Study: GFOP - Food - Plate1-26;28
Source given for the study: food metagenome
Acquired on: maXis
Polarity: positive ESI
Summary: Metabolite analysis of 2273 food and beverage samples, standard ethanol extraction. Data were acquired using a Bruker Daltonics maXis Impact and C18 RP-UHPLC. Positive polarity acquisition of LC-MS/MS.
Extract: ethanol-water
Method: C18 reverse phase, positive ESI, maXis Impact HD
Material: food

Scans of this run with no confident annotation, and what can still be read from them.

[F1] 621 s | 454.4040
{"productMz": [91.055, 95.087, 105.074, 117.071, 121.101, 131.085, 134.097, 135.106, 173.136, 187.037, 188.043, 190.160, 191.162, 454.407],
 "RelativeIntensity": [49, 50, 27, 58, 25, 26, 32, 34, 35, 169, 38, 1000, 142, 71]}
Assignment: Ion formula probably C31H52NO+.
Peaks: 91.055 C7H7+ | 95.087 C7H11+ | 117.071 C9H9+ | 190.160 C13H20N+ | 454.407 precursor
Possible structures for C31H51NO [M+H]+ (probability): CCCCCCCCC=CCCCCCCCC(=O)NC(=Cc1ccccc1)CCCCC (in silico) 10% | other 90%

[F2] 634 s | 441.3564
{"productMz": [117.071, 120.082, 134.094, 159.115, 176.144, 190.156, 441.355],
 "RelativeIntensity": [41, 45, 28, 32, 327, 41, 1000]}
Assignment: By mass alone: 120.082 C8H10N+, 117.071 C9H9+.

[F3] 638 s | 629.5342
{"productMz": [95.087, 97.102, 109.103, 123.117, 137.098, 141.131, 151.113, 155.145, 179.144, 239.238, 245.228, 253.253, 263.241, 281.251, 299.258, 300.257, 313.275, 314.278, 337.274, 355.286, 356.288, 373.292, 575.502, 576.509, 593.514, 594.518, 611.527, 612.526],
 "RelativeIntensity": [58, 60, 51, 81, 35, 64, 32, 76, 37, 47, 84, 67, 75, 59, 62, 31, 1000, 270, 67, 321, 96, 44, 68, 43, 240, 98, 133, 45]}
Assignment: Ion formula probably C37H73O7+.
Peaks: 95.087 C7H11+ | 97.102 C7H13+ | 109.103 C8H13+ | 123.117 C9H15+ | 155.145 C10H19O+ | 239.238 C16H31O+ | 245.228 C18H29+ | 253.253 C17H33O+ | 281.251 C18H33O2+ | 299.258 C18H35O3+ | 313.275 C19H37O3+ | 337.274 C21H37O3+ | 355.286 C21H39O4+ | 593.514 C37H69O5+ | 611.527 C37H71O6+

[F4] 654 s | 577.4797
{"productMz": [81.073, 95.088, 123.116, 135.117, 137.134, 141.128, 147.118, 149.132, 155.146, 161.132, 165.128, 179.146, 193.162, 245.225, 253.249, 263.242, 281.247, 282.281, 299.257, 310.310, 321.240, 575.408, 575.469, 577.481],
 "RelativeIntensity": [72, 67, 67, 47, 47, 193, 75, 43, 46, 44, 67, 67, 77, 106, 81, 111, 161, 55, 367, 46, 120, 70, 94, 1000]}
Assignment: By mass alone: 147.118 C11H15+, 137.134 C10H17+, 135.117 C10H15+.

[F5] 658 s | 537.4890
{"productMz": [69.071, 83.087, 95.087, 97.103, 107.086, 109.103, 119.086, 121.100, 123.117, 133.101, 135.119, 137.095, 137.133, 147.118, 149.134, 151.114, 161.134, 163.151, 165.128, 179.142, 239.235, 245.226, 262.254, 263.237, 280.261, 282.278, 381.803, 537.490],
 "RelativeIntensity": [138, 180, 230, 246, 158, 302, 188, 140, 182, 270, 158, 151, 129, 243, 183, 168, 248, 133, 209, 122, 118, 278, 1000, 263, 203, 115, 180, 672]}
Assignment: By mass alone: 161.134 C12H17+, 151.114 C10H15O+, 149.134 C11H17+, 147.118 C11H15+, 137.133 C10H17+, 135.119 C10H15+, 123.117 C9H15+, 119.086 C9H11+, 109.103 C8H13+, 107.086 C8H11+, 95.087 C7H11+, 83.087 C6H11+, 69.071 C5H9+.

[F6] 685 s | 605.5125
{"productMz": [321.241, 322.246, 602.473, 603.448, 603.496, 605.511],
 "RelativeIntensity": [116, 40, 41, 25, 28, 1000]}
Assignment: Ion formula probably C36H70NaO5+.
